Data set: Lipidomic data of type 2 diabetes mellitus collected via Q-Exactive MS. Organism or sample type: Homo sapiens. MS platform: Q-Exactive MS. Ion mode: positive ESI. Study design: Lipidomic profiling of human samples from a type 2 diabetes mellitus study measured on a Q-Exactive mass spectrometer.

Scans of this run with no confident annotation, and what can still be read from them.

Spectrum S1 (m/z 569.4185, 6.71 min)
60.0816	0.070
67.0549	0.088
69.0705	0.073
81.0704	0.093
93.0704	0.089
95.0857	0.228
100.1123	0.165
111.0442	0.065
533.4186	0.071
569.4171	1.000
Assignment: By mass alone: 111.0442 C6H7O2+, 100.1123 C6H14N+, 95.0857 C7H11+, 93.0704 C7H9+, 81.0704 C6H9+, 69.0705 C5H9+, 67.0549 C5H7+. No confident formula. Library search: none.

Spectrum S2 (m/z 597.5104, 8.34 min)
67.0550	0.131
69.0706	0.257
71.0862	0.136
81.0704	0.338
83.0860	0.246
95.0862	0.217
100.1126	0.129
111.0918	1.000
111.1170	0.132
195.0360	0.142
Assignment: Best ion formula, uncertain: C36H69O6+. Another ion of the same compound would help confirm this.

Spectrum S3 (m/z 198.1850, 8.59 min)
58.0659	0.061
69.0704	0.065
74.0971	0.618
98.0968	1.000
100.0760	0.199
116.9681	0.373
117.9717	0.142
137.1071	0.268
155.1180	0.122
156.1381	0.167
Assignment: Neutral losses: C3H6 to 156.1381. C12H24NO+; most likely C12H23NO as [M+H]+. No structure assigned.
